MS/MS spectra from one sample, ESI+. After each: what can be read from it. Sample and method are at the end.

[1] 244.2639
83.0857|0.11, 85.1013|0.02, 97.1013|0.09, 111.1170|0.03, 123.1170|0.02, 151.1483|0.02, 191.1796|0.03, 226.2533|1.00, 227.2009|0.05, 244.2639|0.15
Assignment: Precursor loses H2O to 226.2533. Fragments: 226.2533 C15H32N+, 97.1013 C7H13+, 83.0857 C6H11+. Tentatively the lipid SPB 15:0;O (C15H33NO, [M+H]+). Confidence 0.59. Retention time: 9.8 min.

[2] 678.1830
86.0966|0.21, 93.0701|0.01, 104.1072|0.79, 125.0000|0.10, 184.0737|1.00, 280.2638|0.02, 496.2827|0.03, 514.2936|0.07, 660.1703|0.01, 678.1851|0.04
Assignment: Small ions: 104.1072 C5H14NO+, 86.0966 C5H12N+. Often a marker: 104.1072 (choline); isomers are possible. No formula scored well. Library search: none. Retention time: 9.9 min.

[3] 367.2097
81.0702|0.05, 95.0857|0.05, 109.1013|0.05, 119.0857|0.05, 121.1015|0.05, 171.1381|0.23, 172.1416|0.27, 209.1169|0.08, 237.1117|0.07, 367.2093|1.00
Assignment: C18H32NaO6+; most likely C18H32O6 as [M+Na]+. No structure assigned. Another ion of the same compound would help confirm this. Confidence 0.89. Retention time: 10.0 min.

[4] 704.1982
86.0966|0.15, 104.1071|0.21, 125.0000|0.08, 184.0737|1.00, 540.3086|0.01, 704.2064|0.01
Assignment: Small ions: 104.1071 C5H14NO+, 86.0966 C5H12N+. Often a marker: 104.1071 (choline); isomers are possible. No formula scored well. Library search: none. Retention time: 10.0 min.

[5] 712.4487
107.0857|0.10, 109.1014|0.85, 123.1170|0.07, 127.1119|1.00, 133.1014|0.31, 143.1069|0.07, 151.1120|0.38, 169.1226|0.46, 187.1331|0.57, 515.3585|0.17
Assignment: Best ion formula, uncertain: C32H67NNaO14+. Another ion of the same compound would help confirm this. Confidence 0.61. Retention time: 10.0 min.

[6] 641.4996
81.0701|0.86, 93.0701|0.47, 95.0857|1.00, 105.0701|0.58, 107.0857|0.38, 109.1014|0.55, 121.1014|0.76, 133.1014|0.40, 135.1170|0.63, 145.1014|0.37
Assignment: Peaks explained: 95.0857 C7H11+, 81.0701 C6H9+. C37H69O8+; most likely C37H68O8 as [M+H]+. No structure assigned. Confidence 0.89. Retention time: 10.0 min.

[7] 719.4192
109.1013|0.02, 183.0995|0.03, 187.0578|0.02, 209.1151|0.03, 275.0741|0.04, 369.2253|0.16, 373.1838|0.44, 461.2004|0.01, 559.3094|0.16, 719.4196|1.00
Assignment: Tentative formulas, best first: C34H64NaO14+ (100% of fragment height). If right, neutral C34H64O14, [M+Na]+. Under C34H64NaO14+: assigned ions: 559.3094 C26H48NaO11+, 373.1838 C16H30NaO8+. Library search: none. Retention time: 10.0 min.

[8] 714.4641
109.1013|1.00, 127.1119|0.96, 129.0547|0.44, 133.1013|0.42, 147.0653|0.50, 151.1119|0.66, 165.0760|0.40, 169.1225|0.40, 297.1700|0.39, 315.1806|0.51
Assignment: Tentative formulas, best first: C34H68NO14+ (100% of fragment height). If right, neutral C34H64O14, [M+NH4]+. Under C34H68NO14+: fragments: 151.1119 C10H15O+, 127.1119 C8H15O+, 109.1013 C8H13+. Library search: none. Retention time: 10.0 min.

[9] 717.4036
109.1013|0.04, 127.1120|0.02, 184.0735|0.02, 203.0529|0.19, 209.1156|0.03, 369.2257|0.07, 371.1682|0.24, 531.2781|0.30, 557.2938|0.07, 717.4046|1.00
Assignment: Small ions: 127.1120 C8H15O+, 109.1013 C8H13+. No formula scored well. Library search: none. Retention time: 10.0 min.

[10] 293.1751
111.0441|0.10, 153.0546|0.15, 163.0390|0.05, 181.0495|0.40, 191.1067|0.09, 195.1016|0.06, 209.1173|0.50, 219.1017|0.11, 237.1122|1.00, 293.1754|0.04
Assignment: Precursor loses C4H8 to 237.1122. Main product ions: 237.1122 C13H17O4+, 219.1017 C13H15O3+, 209.1173 C12H17O3+, 181.0495 C9H9O4+, 153.0546 C8H9O3+, 111.0441 C6H7O2+. C17H25O4+; most likely C17H24O4 as [M+H]+. No structure assigned. Confidence 0.84. Retention time: 10.1 min.

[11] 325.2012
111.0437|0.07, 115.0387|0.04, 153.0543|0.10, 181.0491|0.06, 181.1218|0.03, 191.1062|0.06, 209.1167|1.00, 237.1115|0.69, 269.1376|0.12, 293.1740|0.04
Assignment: Precursor loses C4H8 to 269.1376. Assigned ions: 237.1115 C13H17O4+, 209.1167 C12H17O3+, 191.1062 C12H15O2+, 181.0491 C9H9O4+, 153.0543 C8H9O3+, 111.0437 C6H7O2+. C18H29O5+; most likely C18H28O5 as [M+H]+. No structure assigned. Confidence 0.84. Retention time: 10.1 min.

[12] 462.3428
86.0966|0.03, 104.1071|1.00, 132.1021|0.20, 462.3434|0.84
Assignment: Main product ions: 132.1021 C6H14NO2+, 104.1071 C5H14NO+. Tentatively LDGCC 14:0, CCCCCCCCCCCCCC(=O)OCC(O)COC(OCC[N+](C)(C)C)C(=O)[O-] or a related isomer (C24H47NO7, [M+H]+). Confidence 0.63. Retention time: 10.1 min.
Chance of each structure for C24H47NO7 [M+H]+: 0.63 LDGCC 14:0, CCCCCCCCCCCCCC(=O)OCC(O)COC(OCC[N+](C)(C)C)C(=O)[O-] | 0.37 none of these

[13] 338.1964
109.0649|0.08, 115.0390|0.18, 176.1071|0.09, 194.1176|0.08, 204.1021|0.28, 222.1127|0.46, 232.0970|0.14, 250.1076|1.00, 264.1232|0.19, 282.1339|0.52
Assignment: Precursor loses C4H8 to 282.1339. Main product ions: 282.1339 C14H20NO5+, 250.1076 C13H16NO4+, 222.1127 C12H16NO3+. C18H28NO5+; most likely C18H27NO5 as [M+H]+. No structure assigned. Confidence 0.88. Retention time: 10.1 min.

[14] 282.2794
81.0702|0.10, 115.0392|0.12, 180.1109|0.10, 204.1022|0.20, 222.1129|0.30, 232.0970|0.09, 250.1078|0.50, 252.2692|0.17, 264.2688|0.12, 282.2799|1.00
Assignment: Precursor loses H2O to 264.2688, CH2O to 252.2692. Peaks explained: 264.2688 C18H34N+, 252.2692 C17H34N+, 81.0702 C6H9+. Ion formula C18H36NO+; adduct and structure open. Retention time: 10.2 min.

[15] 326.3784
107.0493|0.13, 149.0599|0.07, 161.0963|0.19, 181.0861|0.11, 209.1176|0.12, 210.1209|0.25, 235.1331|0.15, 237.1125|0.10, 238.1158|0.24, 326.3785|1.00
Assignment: Best ion formula, uncertain: C22H48N+. Some main peaks are unassigned, so the spectrum may be mixed. Retention time: 10.2 min.

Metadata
Source given for the study: environmental samples
Instrument: Q Exactive
Study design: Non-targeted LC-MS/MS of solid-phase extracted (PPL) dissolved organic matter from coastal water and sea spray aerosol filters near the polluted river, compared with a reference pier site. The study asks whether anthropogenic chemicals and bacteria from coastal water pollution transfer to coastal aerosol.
Preparation in this study: Water and aerosol filter extracts cleaned up by PPL solid-phase extraction, analysed by non-targeted LC-MS/MS on a Q Exactive.
Material: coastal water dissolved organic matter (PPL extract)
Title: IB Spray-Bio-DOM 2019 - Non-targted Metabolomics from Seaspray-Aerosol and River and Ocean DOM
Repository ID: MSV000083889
